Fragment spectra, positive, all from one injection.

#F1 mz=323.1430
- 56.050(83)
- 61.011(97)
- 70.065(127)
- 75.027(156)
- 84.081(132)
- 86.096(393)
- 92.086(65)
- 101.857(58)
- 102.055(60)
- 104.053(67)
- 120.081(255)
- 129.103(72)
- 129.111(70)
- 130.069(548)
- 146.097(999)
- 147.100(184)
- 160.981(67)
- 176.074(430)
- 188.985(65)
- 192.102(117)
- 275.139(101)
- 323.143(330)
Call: Candidate ion formulas, none certain: C16H23N2O3S+ (score 0.13, explains 82%). Neutral losses: CH4S to 275.139. Low-mass fragments fit 146.097 C10H12N+, 129.103 C6H13N2O+, 120.081 C8H10N+, 102.055 C4H8NO2+, 86.096 C5H12N+, 84.081 C5H10N+, 70.065 C4H8N+, 56.050 C3H6N+. Possible markers: 120.081 (phenylalanine immonium), 86.096 (leucine or isoleucine immonium). tR 3.0 min.

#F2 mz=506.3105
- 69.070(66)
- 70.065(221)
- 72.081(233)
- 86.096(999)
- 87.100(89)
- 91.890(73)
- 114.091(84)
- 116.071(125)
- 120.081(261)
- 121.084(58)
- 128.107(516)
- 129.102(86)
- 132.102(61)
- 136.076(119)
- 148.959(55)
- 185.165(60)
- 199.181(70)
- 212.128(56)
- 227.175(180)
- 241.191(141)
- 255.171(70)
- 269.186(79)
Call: Low-mass fragments fit 136.076 C8H10NO+, 132.102 C6H14NO2+, 129.102 C6H13N2O+, 128.107 C7H14NO+, 120.081 C8H10N+, 116.071 C5H10NO2+, 114.091 C6H12NO+, 86.096 C5H12N+, 72.081 C4H10N+, 70.065 C4H8N+, 69.070 C5H9+. Possible markers: 120.081 (phenylalanine immonium), 86.096 (leucine or isoleucine immonium), 70.065 (proline immonium). tR 3.0 min.

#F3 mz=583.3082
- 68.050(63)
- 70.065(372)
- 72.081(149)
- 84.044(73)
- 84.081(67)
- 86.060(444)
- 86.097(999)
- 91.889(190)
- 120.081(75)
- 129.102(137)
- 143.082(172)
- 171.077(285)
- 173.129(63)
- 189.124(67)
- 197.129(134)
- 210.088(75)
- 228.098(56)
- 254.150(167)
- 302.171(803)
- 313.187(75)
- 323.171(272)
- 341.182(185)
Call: Likely formula C26H42N6O9 ([M+H]+, ion C26H43N6O9+). Estimated probability 0.85. tR 3.0 min.
Peak formulas, by exact mass: 68.050 C4H6N+; 70.065 C4H8N+; 72.081 C4H10N+; 84.044 C4H6NO+; 84.081 C5H10N+; 86.060 C4H8NO+; 86.097 C5H12N+; 120.081 C8H10N+; 129.102 C6H13N2O+; 143.082 C6H11N2O2+; 171.077 C7H11N2O3+; 173.129 C8H17N2O2+; 189.124 C8H17N2O3+; 197.129 C10H17N2O2+; 210.088 C9H12N3O3+; 228.098 C9H14N3O4+; 254.150 C12H20N3O3+; 302.171 C13H24N3O5+; 313.187 C14H25N4O4+

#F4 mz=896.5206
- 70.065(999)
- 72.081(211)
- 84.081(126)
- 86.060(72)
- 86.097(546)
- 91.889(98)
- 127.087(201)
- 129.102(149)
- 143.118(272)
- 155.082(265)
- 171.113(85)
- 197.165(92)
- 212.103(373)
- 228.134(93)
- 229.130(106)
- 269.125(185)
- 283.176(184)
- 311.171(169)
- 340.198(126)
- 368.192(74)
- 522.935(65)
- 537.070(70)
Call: Tentative composition C45H70N9O10+. This scan alone may not settle the call. Estimated probability 0.59. tR 3.0 min.
Peak formulas, by exact mass: 70.065 C4H8N+; 72.081 C4H10N+; 84.081 C5H10N+; 86.060 C4H8NO+; 86.097 C5H12N+; 127.087 C6H11N2O+; 129.102 C6H13N2O+; 143.118 C7H15N2O+; 155.082 C7H11N2O2+; 171.113 C8H15N2O2+; 197.165 C11H21N2O+; 212.103 C9H14N3O3+; 228.134 C10H18N3O3+; 229.130 C9H17N4O3+; 269.125 C11H17N4O4+; 340.198 C15H26N5O4+

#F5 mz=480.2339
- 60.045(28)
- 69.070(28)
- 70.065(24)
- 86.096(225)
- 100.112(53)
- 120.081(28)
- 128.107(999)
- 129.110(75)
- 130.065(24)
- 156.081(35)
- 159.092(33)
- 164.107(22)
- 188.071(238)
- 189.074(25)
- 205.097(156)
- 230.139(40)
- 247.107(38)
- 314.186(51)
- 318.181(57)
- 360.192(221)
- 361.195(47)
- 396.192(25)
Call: Likely formula C23H33N3O8 ([M+H]+, ion C23H34N3O8+). Estimated probability 0.79. tR 3.0 min.
Peak formulas, by exact mass: 86.096 C5H12N+; 100.112 C6H14N+; 128.107 C7H14NO+; 188.071 C11H10NO2+; 205.097 C11H13N2O2+; 230.139 C11H20NO4+; 314.186 C18H24N3O2+ (C5H10O6 lost); 318.181 C17H24N3O3+ (C6H10O5 lost); 360.192 C19H26N3O4+ (C4H8O4 lost)

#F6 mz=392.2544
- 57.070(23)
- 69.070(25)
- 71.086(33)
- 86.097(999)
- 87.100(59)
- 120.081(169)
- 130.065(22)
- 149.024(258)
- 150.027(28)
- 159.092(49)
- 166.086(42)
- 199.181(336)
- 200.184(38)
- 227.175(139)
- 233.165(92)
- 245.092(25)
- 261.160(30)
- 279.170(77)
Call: [M+H]+ of C21H33N3O4; a weak lead is Leu-Leu-Phe, CC(C)CC(N)C(=O)NC(CC(C)C)C(=O)NC(Cc1ccccc1)C(=O)O or something close to it. Class: Polypeptides. Estimated probability 0.52. tR 3.0 min.
Candidates for C21H33N3O4 [M+H]+, with the chance of each: Leu-Leu-Phe, CC(C)CC(N)C(=O)NC(CC(C)C)C(=O)NC(Cc1ccccc1)C(=O)O 23%; Leu-Ile-Phe, CCC(C)C(NC(=O)C(N)CC(C)C)C(=O)NC(Cc1ccccc1)C(=O)O 10%; Ile-Leu-Phe, CCC(C)C(N)C(=O)NC(CC(C)C)C(=O)NC(Cc1ccccc1)C(=O)O 6%; Ile-Ile-Phe, CCC(C)C(N)C(=O)NC(C(=O)NC(Cc1ccccc1)C(=O)O)C(C)CC 6%; other 55%
Peak formulas, by exact mass: 86.097 C5H12N+; 120.081 C8H10N+; 149.024 C8H5O3+; 159.092 C10H11N2+; 166.086 C9H12NO2+; 199.181 C11H23N2O+ (C10H11NO3 lost); 227.175 C12H23N2O2+ (C9H11NO2 lost); 233.165 C14H21N2O+ (C7H13NO3 lost); 279.170 C15H23N2O3+ (C6H11NO lost)

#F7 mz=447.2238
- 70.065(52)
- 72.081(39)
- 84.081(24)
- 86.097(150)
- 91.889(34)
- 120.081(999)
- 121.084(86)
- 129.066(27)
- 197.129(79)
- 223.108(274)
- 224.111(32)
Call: Likely formula C22H30N4O6 ([M+H]+, ion C22H31N4O6+). Class: Polypeptides. Estimated probability 0.76. tR 3.0 min.
Peak formulas, by exact mass: 70.065 C4H8N+; 86.097 C5H12N+; 120.081 C8H10N+; 197.129 C10H17N2O2+; 223.108 C11H15N2O3+

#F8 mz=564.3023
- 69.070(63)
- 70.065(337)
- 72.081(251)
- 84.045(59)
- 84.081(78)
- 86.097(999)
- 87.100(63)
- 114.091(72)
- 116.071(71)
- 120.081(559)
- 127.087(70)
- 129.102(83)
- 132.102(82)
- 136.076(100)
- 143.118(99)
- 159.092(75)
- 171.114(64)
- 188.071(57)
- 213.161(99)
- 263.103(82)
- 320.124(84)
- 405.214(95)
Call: Likely formula C27H41N5O8 ([M+H]+, ion C27H42N5O8+). Class: Polypeptides. This scan alone may not settle the call. Estimated probability 0.90. tR 3.0 min.
Peak formulas, by exact mass: 69.070 C5H9+; 70.065 C4H8N+; 72.081 C4H10N+; 84.045 C4H6NO+; 84.081 C5H10N+; 86.097 C5H12N+; 114.091 C6H12NO+; 116.071 C5H10NO2+; 120.081 C8H10N+; 127.087 C6H11N2O+; 129.102 C6H13N2O+; 132.102 C6H14NO2+; 136.076 C8H10NO+; 143.118 C7H15N2O+; 159.092 C10H11N2+; 171.114 C8H15N2O2+; 188.071 C11H10NO2+; 213.161 C11H21N2O2+; 263.103 C13H15N2O4+; 320.124 C15H18N3O5+; 405.214 C20H29N4O5+ (C7H13NO3 lost)

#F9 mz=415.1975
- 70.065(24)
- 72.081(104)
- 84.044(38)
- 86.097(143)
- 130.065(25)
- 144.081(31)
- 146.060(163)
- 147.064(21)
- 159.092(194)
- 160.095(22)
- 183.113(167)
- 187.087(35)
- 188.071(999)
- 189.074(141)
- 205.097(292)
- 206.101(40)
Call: Likely formula C21H26N4O5 ([M+H]+, ion C21H27N4O5+). Class: Carboxylic acids and derivatives. Estimated probability 0.85. tR 3.0 min.
Candidates for C21H26N4O5 [M+H]+, with the chance of each: CC(C)C(NC(=O)C1CCC(=O)N1)C(=O)NC(Cc1c[nH]c2ccccc12)C(=O)O (in silico) 14%; other 86%
Peak formulas, by exact mass: 72.081 C4H10N+; 86.097 C5H12N+; 146.060 C9H8NO+; 159.092 C10H11N2+; 183.113 C9H15N2O2+; 188.071 C11H10NO2+; 205.097 C11H13N2O2+

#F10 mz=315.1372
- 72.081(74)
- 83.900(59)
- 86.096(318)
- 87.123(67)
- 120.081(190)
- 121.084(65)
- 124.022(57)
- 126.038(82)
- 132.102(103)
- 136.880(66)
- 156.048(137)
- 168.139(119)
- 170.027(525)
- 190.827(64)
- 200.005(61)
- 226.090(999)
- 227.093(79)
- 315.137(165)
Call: Candidate ion formulas, none certain: C14H23N2O4S+ (score 0.77, explains 72%). The first would be C14H22N2O4S as [M+H]+. If C14H23N2O4S+: fragment formulas: 226.090 C11H16NO2S+, 170.027 C7H8NO2S+, 168.139 C10H18NO+, 156.048 C7H10NOS+, 132.102 C6H14NO2+, 126.038 C6H8NS+, 124.022 C6H6NS+, 120.081 C8H10N+, 86.096 C5H12N+, 72.081 C4H10N+. tR 3.1 min.

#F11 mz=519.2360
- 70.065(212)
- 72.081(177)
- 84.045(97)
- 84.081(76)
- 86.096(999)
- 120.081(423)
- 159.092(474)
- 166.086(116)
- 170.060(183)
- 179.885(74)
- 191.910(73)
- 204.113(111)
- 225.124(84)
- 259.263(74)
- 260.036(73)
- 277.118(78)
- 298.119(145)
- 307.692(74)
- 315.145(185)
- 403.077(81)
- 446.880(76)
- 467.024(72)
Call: Low-mass fragments fit 159.092 C10H11N2+, 120.081 C8H10N+, 86.096 C5H12N+, 84.081 C5H10N+, 84.045 C4H6NO+, 72.081 C4H10N+, 70.065 C4H8N+. Possible markers: 159.092 (tryptophan immonium), 120.081 (phenylalanine immonium), 86.096 (leucine or isoleucine immonium). tR 3.1 min.

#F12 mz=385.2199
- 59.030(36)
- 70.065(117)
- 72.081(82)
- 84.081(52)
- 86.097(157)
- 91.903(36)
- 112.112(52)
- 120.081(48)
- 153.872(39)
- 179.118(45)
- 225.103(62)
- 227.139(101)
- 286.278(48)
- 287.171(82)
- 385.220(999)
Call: Low-mass fragments fit 120.081 C8H10N+, 112.112 C7H14N+, 86.097 C5H12N+, 84.081 C5H10N+, 72.081 C4H10N+, 70.065 C4H8N+. Possible markers: 120.081 (phenylalanine immonium), 86.097 (leucine or isoleucine immonium), 84.081 (lysine or pipecolate immonium). tR 3.1 min.

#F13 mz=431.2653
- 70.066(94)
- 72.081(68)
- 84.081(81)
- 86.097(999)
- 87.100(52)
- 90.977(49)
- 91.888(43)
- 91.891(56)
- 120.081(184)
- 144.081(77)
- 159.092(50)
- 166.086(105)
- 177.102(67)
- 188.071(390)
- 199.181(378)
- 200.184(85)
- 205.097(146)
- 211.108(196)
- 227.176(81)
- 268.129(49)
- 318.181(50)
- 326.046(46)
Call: Likely formula C23H34N4O4 ([M+H]+, ion C23H35N4O4+). Class: Polypeptides. Estimated probability 0.97. tR 3.1 min.
Candidates for C23H34N4O4 [M+H]+, with the chance of each: CC(C)CC(N)C(=O)NC(CC(C)C)C(=O)NC(Cc1c[nH]c2ccccc12)C(=O)O 17%; CCC(C)C(N)C(=O)NC(CC(C)C)C(=O)NC(Cc1c[nH]c2ccccc12)C(=O)O 12%; CCC(C)C(NC(=O)C(N)CC(C)C)C(=O)NC(Cc1c[nH]c2ccccc12)C(=O)O 10%; CCC(C)C(N)C(=O)NC(C(=O)NC(Cc1c[nH]c2ccccc12)C(=O)O)C(C)CC 8%; other 53%
Peak formulas, by exact mass: 70.066 C4H8N+; 72.081 C4H10N+; 84.081 C5H10N+; 86.097 C5H12N+; 120.081 C8H10N+; 144.081 C10H10N+; 159.092 C10H11N2+; 166.086 C9H12NO2+; 177.102 C10H13N2O+; 188.071 C11H10NO2+; 199.181 C11H23N2O+; 205.097 C11H13N2O2+; 211.108 C10H15N2O3+; 227.176 C12H23N2O2+; 268.129 C12H18N3O4+ (C11H17N lost); 318.181 C17H24N3O3+ (C6H11NO lost)

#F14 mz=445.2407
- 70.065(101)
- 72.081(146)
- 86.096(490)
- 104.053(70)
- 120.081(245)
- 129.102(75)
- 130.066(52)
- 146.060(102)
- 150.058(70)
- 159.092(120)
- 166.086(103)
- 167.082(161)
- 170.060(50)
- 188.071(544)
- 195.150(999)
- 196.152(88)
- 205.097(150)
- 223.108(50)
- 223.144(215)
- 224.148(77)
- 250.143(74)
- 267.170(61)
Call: Tentative composition C18H33N6O7+. This spectrum alone may not be enough to confirm it. Estimated probability 0.58. tR 3.1 min.
Peak formulas, by exact mass: 70.065 C4H8N+; 72.081 C4H10N+; 86.096 C5H12N+; 120.081 C8H10N+; 129.102 C6H13N2O+; 130.066 C9H8N+; 146.060 C9H8NO+; 159.092 C10H11N2+; 166.086 C9H12NO2+; 167.082 C8H11N2O2+; 170.060 C11H8NO+; 188.071 C11H10NO2+; 195.150 C11H19N2O+; 205.097 C11H13N2O2+; 223.108 C11H15N2O3+; 223.144 C12H19N2O2+; 267.170 C14H23N2O3+ (C4H10N4O4 lost)

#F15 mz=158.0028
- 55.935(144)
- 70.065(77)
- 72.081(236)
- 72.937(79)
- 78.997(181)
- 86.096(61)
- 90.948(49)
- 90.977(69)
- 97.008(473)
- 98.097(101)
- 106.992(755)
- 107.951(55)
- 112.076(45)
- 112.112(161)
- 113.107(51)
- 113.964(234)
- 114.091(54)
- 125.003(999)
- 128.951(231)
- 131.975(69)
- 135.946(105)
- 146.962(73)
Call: No annotation. tR 3.1 min.

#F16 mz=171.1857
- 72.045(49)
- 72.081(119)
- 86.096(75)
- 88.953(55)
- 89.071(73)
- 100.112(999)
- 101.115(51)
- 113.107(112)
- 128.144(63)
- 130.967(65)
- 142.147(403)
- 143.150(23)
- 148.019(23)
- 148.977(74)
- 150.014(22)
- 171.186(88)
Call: Likely formula C10H22N2 ([M+H]+, ion C10H23N2+). Estimated probability 0.89. tR 3.1 min.
Candidates for C10H22N2 [M+H]+, with the chance of each: N,N,N',N'-tetraethylethene-1,2-diamine, CCN(C=CN(CC)CC)CC 17%; other 83%
Peak formulas, by exact mass: 72.081 C4H10N+ (C6H13N lost); 86.096 C5H12N+ (C5H11N lost); 100.112 C6H14N+ (C4H9N lost); 113.107 C6H13N2+ (C4H10 lost); 128.144 C8H18N+ (C2H5N lost); 171.186 precursor

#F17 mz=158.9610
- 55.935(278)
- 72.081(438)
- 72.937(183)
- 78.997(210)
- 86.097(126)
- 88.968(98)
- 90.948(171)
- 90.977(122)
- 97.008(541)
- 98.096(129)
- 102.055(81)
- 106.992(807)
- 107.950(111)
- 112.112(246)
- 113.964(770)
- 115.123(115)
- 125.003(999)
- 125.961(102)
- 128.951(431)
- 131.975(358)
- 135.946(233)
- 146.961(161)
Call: Reads as inorganic or metal-containing ion. Estimated probability 0.80. tR 3.1 min.

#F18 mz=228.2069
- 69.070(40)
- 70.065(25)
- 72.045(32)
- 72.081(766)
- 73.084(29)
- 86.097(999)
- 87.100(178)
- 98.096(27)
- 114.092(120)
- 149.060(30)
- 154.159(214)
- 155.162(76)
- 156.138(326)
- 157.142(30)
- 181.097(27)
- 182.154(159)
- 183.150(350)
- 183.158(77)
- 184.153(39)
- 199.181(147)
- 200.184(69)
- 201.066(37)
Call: The ion is C12H26N3O+. This scan alone may not settle the call. Estimated probability 0.94. tR 3.2 min.
Peak formulas, by exact mass: 69.070 C5H9+ (C7H17N3O lost); 72.081 C4H10N+ (C8H16N2O lost); 86.097 C5H12N+ (C7H14N2O lost); 114.092 C6H12NO+ (C6H14N2 lost); 154.159 C10H20N+ (C2H6N2O lost); 156.138 C9H18NO+ (C3H8N2 lost); 182.154 C11H20NO+ (CH6N2 lost); 183.150 C10H19N2O+ (C2H7N lost); 199.181 C11H23N2O+ (CH3N lost)

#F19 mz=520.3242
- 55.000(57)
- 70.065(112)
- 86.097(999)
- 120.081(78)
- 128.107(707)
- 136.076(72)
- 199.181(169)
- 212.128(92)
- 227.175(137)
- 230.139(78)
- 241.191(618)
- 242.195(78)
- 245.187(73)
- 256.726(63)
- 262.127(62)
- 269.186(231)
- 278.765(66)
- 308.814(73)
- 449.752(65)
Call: Low-mass fragments fit 136.076 C8H10NO+, 128.107 C7H14NO+, 120.081 C8H10N+, 86.097 C5H12N+, 70.065 C4H8N+. Possible markers: 86.097 (leucine or isoleucine immonium). tR 3.2 min.

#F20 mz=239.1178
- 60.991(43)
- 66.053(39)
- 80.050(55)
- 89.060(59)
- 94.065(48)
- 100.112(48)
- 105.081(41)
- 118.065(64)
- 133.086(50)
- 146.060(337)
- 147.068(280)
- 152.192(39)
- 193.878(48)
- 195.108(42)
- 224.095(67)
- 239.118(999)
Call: Likely formula C15H14N2O ([M+H]+, ion C15H15N2O+). Estimated probability 0.73. tR 3.2 min.
Peak formulas, by exact mass: 80.050 C5H6N+ (C10H9NO lost); 94.065 C6H8N+ (C9H7NO lost); 118.065 C8H8N+ (C7H7NO lost); 146.060 C9H8NO+ (C6H7N lost); 147.068 C9H9NO+•; 224.095 C14H12N2O+•; 239.118 precursor

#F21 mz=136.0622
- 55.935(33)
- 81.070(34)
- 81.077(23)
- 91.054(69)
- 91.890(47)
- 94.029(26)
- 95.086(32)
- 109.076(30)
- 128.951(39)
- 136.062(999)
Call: Tentative composition C5H6N5+. This scan alone may not settle the call. tR 3.2 min.

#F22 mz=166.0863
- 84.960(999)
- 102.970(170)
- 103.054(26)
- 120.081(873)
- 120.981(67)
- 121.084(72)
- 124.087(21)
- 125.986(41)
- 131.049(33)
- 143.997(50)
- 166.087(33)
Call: The ion is C9H12NO2+. This scan alone may not settle the call. Much of the strong signal is not assigned to this ion. tR 3.2 min.

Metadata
Source: Prevotella buccae
Acquired on: Q Exactive
Preparation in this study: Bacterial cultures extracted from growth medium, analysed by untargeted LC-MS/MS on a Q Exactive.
Sample metadata: time: 72 h; material: bacterial culture; treatment: bile acids added; strain: G000184945 | Segatella buccae A021
Project: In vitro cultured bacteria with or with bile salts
